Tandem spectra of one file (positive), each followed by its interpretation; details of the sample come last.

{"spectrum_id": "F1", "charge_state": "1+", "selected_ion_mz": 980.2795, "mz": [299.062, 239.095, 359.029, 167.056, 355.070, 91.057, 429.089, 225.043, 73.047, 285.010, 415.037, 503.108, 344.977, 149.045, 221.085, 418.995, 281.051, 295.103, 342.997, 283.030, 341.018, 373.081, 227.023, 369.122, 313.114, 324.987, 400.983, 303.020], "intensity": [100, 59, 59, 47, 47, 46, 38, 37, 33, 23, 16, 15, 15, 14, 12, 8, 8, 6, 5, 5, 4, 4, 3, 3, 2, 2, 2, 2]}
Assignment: Likely siloxane background ion. (p = 0.95). tR 8.4 min. Collision energy 30.

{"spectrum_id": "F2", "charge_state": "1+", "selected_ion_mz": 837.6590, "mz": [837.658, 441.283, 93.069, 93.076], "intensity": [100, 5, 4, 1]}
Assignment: Likely Sitoindoside I, CCCCCCCCCCCCCCCC(=O)OCC1OC(OC2CCC3(C)C(=CCC4C3CCC3(C)C(C(C)CCC(CC)C(C)C)CCC43)C2)C(O)C(O)C1O or a close isomer (C51H90O7, [M+Na]+). tR 8.3 min. Collision energy 30.

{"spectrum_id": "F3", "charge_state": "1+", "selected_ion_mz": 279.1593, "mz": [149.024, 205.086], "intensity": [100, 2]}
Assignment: [M+H]+ of C16H22O4; a weak lead is Dibutyl phthalate, CCCCOC(=O)c1ccccc1C(=O)OCCCC or something close to it. Likely class: Benzene and substituted derivatives. (p = 0.61). tR 8.4 min. Collision energy 30.
Assigned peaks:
149.024 C8H5O3+
Chance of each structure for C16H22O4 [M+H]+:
Dibutyl phthalate, CCCCOC(=O)c1ccccc1C(=O)OCCCC, p=44%
Diisobutyl phthalate, CC(C)COC(=O)c1ccccc1C(=O)OCC(C)C, p=6%
Octyl hydrogen phthalate, CCCCCCCCOC(=O)c1ccccc1C(=O)O, p=5%
something else, p=45%

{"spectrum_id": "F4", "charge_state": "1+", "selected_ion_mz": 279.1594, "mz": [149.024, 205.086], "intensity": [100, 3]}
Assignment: [M+H]+ of C16H22O4; a weak lead is Dibutyl phthalate, CCCCOC(=O)c1ccccc1C(=O)OCCCC or something close to it. Likely class: Benzene and substituted derivatives. (p = 0.61). tR 8.5 min. Collision energy 30.
Assigned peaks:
149.024 C8H5O3+
Chance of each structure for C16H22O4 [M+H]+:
Dibutyl phthalate, CCCCOC(=O)c1ccccc1C(=O)OCCCC, p=44%
Diisobutyl phthalate, CC(C)COC(=O)c1ccccc1C(=O)OCC(C)C, p=6%
Octyl hydrogen phthalate, CCCCCCCCOC(=O)c1ccccc1C(=O)O, p=5%
something else, p=45%

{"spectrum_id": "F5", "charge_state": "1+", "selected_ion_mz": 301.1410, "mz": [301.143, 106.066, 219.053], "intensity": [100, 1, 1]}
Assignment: Tentative composition C16H22NaO4+. A better scan would help confirm this. tR 8.4 min. Collision energy 30.

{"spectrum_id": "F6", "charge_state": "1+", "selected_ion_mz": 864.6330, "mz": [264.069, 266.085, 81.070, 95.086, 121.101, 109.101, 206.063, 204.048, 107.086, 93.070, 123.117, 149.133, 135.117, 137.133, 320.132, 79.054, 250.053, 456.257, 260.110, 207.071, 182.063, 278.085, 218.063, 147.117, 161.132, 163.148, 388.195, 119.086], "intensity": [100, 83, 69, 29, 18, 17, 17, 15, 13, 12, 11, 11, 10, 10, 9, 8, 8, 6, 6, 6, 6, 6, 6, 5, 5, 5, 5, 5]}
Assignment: Fragments with one fitting formula: 149.133 C11H17+, 147.117 C11H15+, 137.133 C10H17+, 135.117 C10H15+, 123.117 C9H15+, 109.101 C8H13+, 107.086 C8H11+, 95.086 C7H11+, 93.070 C7H9+, 81.070 C6H9+, 79.054 C6H7+. No formula scored well. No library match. tR 8.4 min. Collision energy 30.

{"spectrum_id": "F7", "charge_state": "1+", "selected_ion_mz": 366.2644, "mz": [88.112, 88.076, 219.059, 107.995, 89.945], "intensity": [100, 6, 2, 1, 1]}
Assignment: Tentative composition C21H36NO4+. (p = 0.90). tR 8.5 min. Collision energy 30.
Assigned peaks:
88.076 C4H10NO+
88.112 C5H14N+

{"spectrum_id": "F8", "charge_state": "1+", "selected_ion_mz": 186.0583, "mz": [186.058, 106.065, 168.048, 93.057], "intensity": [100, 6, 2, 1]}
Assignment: Tentative composition C8H12NO2S+. This spectrum alone may not be enough to confirm it. (p = 0.73). tR 8.4 min. Collision energy 30.
Assigned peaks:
93.057 C6H7N+•
106.065 C7H8N+
168.048 C8H10NOS+
186.058 precursor

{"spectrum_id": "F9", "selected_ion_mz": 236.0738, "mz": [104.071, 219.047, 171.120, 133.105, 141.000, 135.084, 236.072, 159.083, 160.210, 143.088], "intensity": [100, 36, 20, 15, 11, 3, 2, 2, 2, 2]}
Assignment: Losses from the precursor: NH3 to 219.047. Fragments with one fitting formula: 104.071 C4H10NO2+. No formula scored well. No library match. tR 8.5 min. Collision energy 30.

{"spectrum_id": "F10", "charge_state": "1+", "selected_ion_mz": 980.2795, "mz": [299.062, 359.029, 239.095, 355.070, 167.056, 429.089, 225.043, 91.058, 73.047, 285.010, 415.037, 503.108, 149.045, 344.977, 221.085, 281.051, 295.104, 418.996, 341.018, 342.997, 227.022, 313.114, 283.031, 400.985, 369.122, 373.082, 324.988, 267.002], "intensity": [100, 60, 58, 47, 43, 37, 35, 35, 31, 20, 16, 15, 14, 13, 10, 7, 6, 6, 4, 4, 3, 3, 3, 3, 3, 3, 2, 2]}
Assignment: Likely siloxane background ion. (p = 0.95). tR 8.5 min. Collision energy 30.

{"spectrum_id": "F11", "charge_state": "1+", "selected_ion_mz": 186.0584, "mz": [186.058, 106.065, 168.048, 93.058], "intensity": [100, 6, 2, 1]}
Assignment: Tentative composition C8H12NO2S+. This spectrum alone may not be enough to confirm it. (p = 0.81). tR 8.4 min. Collision energy 30.
Assigned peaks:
93.058 C6H7N+•
106.065 C7H8N+
168.048 C8H10NOS+
186.058 precursor

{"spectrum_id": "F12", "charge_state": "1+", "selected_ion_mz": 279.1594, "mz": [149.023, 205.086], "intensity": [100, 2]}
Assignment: [M+H]+ of C16H22O4; a weak lead is Dibutyl phthalate, CCCCOC(=O)c1ccccc1C(=O)OCCCC or something close to it. Likely class: Benzene and substituted derivatives. (p = 0.58). tR 8.5 min. Collision energy 30.
Assigned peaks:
149.023 C8H5O3+
Chance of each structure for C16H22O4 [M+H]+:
Dibutyl phthalate, CCCCOC(=O)c1ccccc1C(=O)OCCCC, p=44%
Diisobutyl phthalate, CC(C)COC(=O)c1ccccc1C(=O)OCC(C)C, p=6%
Octyl hydrogen phthalate, CCCCCCCCOC(=O)c1ccccc1C(=O)O, p=5%
Butyl isobutyl phthalate, CCCCOC(=O)c1ccccc1C(=O)OCC(C)C, p=3%
something else, p=42%

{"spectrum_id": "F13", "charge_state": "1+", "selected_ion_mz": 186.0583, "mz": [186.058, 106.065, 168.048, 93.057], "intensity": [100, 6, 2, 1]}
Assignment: Tentative composition C8H12NO2S+. This spectrum alone may not be enough to confirm it. (p = 0.74). tR 8.3 min. Collision energy 30.
Assigned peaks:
93.057 C6H7N+•
106.065 C7H8N+
168.048 C8H10NOS+
186.058 precursor

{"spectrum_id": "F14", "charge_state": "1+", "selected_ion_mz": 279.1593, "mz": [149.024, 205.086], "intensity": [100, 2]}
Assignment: [M+H]+ of C16H22O4; a weak lead is Dibutyl phthalate, CCCCOC(=O)c1ccccc1C(=O)OCCCC or something close to it. Likely class: Benzene and substituted derivatives. (p = 0.57). tR 8.4 min. Collision energy 30.
Assigned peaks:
149.024 C8H5O3+
Chance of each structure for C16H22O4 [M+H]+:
Dibutyl phthalate, CCCCOC(=O)c1ccccc1C(=O)OCCCC, p=44%
Diisobutyl phthalate, CC(C)COC(=O)c1ccccc1C(=O)OCC(C)C, p=6%
Octyl hydrogen phthalate, CCCCCCCCOC(=O)c1ccccc1C(=O)O, p=5%
something else, p=45%

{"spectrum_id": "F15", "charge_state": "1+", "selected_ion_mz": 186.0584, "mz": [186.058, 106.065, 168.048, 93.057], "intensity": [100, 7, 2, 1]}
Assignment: Tentative composition C8H12NO2S+. This spectrum alone may not be enough to confirm it. (p = 0.81). tR 8.5 min. Collision energy 30.
Assigned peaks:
93.057 C6H7N+•
106.065 C7H8N+
168.048 C8H10NOS+
186.058 precursor

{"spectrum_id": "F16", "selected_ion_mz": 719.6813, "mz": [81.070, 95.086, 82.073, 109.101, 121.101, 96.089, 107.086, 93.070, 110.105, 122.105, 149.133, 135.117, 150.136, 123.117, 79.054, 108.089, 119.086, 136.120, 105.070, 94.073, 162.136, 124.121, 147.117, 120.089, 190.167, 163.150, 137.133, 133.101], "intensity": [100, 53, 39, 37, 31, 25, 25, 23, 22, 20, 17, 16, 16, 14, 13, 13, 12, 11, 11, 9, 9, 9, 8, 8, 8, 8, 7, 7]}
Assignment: Fragments with one fitting formula: 149.133 C11H17+, 147.117 C11H15+, 137.133 C10H17+, 135.117 C10H15+, 133.101 C10H13+, 123.117 C9H15+, 119.086 C9H11+, 109.101 C8H13+, 107.086 C8H11+, 105.070 C8H9+, 95.086 C7H11+, 93.070 C7H9+, 81.070 C6H9+, 79.054 C6H7+. No formula scored well. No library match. tR 8.3 min. Collision energy 30.

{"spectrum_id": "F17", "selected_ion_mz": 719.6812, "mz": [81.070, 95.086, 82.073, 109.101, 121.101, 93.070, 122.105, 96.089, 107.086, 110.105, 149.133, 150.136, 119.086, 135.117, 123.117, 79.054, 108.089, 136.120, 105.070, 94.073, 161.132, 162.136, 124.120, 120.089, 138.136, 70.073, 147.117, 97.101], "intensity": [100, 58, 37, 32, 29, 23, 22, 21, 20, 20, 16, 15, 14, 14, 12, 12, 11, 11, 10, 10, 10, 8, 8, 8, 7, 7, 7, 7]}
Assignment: Fragments with one fitting formula: 161.132 C12H17+, 149.133 C11H17+, 147.117 C11H15+, 135.117 C10H15+, 123.117 C9H15+, 119.086 C9H11+, 109.101 C8H13+, 107.086 C8H11+, 105.070 C8H9+, 97.101 C7H13+, 95.086 C7H11+, 93.070 C7H9+, 81.070 C6H9+, 79.054 C6H7+. No formula scored well. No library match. tR 8.4 min. Collision energy 30.

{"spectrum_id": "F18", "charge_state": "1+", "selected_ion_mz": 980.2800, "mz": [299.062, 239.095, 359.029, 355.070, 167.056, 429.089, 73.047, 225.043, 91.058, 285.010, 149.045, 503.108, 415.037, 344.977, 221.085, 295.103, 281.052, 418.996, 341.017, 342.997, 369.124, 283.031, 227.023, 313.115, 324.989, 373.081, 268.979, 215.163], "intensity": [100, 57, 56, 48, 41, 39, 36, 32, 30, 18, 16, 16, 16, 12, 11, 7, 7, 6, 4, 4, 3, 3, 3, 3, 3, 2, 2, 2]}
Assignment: Likely siloxane background ion. (p = 0.95). tR 8.4 min. Collision energy 30.

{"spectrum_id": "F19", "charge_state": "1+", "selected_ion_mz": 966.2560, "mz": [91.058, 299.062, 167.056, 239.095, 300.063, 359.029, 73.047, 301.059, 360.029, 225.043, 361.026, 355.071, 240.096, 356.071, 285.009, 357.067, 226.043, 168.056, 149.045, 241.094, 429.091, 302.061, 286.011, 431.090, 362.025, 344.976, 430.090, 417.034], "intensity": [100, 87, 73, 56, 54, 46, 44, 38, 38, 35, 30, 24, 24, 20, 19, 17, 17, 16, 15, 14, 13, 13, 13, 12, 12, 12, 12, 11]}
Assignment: Likely siloxane background ion. (p = 0.95). tR 8.4 min. Collision energy 30.

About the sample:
Organism or sample type: Arabidopsis thaliana
Mass spectrometer: Thermo Q Exactive HF hybrid Orbitrap
Sample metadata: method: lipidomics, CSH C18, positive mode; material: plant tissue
Dataset: Arabidopsis Nit1 knockout metabolomics
